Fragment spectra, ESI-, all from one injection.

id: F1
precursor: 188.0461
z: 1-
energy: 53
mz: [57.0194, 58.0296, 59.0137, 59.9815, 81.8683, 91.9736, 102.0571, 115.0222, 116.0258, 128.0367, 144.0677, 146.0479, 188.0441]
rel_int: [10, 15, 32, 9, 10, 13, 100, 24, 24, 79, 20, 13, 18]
Best ion formula, uncertain: C8H11O3S-. What was isolated is the M+1 isotope of that ion. The spectrum may be mixed. Observed at 239 s.

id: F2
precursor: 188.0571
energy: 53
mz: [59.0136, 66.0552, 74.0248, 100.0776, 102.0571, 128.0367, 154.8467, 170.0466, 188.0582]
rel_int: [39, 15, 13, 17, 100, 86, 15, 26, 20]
Mass differences fit H2O to 170.0466, C2H4O2 to 128.0367, C3H2O3 to 102.0571. No confident formula. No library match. Observed at 226 s.

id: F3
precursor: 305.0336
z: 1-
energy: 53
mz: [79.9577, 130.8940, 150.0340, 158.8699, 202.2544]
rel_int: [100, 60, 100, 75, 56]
Likely inorganic or metal-containing ion. (p = 0.65). Observed at 305 s.

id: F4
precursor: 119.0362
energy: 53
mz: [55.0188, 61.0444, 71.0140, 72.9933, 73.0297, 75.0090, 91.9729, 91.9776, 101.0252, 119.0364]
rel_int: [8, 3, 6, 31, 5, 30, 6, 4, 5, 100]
Mass differences fit H2O to 101.0252. No confident formula. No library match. Observed at 271 s.

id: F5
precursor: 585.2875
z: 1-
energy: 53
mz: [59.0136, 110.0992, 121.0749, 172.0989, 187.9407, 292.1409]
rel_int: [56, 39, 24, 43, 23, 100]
The ion at 292.1409 would be the monomer if this is a proton-bound dimer. No confident formula. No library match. Observed at 364 s.

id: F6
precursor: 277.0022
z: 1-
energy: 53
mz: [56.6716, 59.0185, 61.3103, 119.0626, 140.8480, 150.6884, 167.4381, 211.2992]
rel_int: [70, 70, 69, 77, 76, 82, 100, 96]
Best ion formula, uncertain: C9H9O8S-. A better scan would help confirm this. Much of the strong signal is not assigned to this ion. Observed at 318 s.

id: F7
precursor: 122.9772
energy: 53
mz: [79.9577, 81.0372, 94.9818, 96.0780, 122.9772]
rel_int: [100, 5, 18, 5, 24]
Likely inorganic or metal-containing ion. (p = 0.65). Observed at 321 s.

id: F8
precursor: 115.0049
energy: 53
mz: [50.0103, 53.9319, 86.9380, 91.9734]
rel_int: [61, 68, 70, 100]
Likely inorganic or metal-containing ion. (p = 0.65). Observed at 288 s.

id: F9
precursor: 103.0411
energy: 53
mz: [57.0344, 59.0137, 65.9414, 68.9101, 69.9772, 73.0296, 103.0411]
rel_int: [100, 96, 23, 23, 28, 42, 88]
No confident formula. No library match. Observed at 367 s.

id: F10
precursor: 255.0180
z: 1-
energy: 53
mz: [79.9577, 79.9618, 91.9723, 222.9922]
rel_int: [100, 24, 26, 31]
Likely inorganic or metal-containing ion. (p = 0.65). Observed at 246 s.

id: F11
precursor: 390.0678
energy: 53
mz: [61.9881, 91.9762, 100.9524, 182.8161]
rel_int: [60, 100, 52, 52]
Likely inorganic or metal-containing ion. (p = 0.65). Observed at 268 s.

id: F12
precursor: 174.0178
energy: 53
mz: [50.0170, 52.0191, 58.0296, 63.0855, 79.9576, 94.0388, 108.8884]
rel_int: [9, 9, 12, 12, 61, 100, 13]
No confident formula. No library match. Observed at 213 s.

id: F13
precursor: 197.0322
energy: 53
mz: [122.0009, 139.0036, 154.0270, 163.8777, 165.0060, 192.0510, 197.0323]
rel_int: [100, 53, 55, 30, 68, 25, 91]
Mass differences fit CH4O to 165.0060, HNCO to 154.0270, C2H5NO2 to 122.0009. Ion C6H5N4O4-, likely [M-H]- of C6H6N4O4; structure open. (p = 0.78). Observed at 210 s.

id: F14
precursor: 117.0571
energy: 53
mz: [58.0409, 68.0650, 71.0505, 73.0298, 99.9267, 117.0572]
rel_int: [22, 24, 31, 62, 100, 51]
No confident formula. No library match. The spectrum may be mixed. Observed at 361 s.

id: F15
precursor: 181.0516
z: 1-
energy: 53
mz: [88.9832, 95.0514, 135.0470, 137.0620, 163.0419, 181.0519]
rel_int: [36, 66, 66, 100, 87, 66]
Mass differences fit H2O to 163.0419, CO2 to 137.0620, CH2O2 to 135.0470, C3H2O3 to 95.0514. Main product ions: 163.0419 C6H8FO4-, 137.0620 C5H10FO3-, 135.0470 C5H8FO3-. Best ion formula, uncertain: C6H10FO5-. (p = 0.52). Observed at 213 s.

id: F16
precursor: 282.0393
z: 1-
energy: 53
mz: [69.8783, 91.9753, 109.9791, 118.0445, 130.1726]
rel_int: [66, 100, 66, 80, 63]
Likely inorganic or metal-containing ion. (p = 0.65). Observed at 331 s.

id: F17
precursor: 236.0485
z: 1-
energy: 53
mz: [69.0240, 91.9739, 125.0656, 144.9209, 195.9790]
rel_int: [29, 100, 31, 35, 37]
Likely inorganic or metal-containing ion. (p = 0.65). Observed at 391 s.

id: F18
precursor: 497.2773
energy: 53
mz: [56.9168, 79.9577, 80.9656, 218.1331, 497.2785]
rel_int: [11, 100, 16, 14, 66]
Best ion formula, uncertain: C26H42NO6S-. What was isolated is the M+1 isotope of that ion. (p = 0.64). Observed at 249 s.

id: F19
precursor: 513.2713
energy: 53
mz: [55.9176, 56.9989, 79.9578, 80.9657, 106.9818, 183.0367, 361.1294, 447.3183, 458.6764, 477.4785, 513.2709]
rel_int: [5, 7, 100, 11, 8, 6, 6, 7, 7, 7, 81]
Ion C26H42NO7S-, likely [M-H]- of C26H43NO7S; structure open. What was isolated is the M+1 isotope of that ion. (p = 0.84). Observed at 351 s.

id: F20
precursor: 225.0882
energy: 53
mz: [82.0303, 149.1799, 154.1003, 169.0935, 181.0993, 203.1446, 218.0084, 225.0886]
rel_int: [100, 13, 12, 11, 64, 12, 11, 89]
Mass differences fit CO2 to 181.0993. Ion C10H13N2O4-, likely [M-H]- of C10H14N2O4; structure open. A better scan would help confirm this. (p = 0.87). Observed at 213 s.
Structure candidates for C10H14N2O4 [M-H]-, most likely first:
PyroGlu-Pro, O=C1CCC(C(=O)N2CCCC2C(=O)O)N1, p=0.38
O=C(O)C1CCC(=O)N1C(=O)C1CCCN1, p=0.07
CC1NC(C(=O)N2CCCC2C(=O)O)=CO1, p=0.04
Cc1ocnc1C(=O)NC(C(=O)O)C(C)C, p=0.03
Cc1coc(C(=O)NC(C(=O)O)C(C)C)n1, p=0.03
other, p=0.45

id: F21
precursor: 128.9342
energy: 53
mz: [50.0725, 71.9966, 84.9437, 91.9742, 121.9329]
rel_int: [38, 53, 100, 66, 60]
Likely inorganic or metal-containing ion. (p = 0.65) The spectrum may be mixed. Observed at 355 s.

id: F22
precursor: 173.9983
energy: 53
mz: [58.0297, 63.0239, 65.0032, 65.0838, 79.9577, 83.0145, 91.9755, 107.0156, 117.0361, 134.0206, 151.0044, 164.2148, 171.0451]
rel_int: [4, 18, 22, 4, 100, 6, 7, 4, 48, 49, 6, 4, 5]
Likely multiply charged ion. This ion alone may not settle the call. (p = 0.90). Observed at 397 s.

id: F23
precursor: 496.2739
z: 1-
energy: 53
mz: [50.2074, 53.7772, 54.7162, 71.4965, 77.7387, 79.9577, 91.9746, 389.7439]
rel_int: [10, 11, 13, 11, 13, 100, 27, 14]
Best ion formula, uncertain: C26H42NO6S-. A better scan would help confirm this. (p = 0.81). Observed at 282 s.

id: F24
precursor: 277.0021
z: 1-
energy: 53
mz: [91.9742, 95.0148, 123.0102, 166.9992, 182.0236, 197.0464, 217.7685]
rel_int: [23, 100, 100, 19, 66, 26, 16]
Mass differences fit SO3 to 197.0464. Ion formula C9H9O8S-; adduct and structure open. This ion alone may not settle the call. Observed at 315 s.

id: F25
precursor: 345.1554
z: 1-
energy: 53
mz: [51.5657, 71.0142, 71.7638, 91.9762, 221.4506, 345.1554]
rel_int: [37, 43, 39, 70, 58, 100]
Best ion formula, uncertain: C16H25O8-. A better scan would help confirm this. Observed at 259 s.

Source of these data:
Source: Rattus norvegicus
MS platform: Thermo Q Exactive Orbitrap
Study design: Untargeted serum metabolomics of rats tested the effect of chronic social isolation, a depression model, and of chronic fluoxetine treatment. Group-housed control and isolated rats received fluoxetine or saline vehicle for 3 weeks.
Sample: time: 3 weeks treatment; treatment: vehicle (saline); health: chronic social isolation (depression model); material: serum; chromatography: HILIC; SeQuant ZIC-HILIC (150 x 2.1mm,5um)
Dataset: Potential serum metabolite markers and predictive features of depressive-like behavior and effective fluoxetine treatment in chronically socially isolated rats
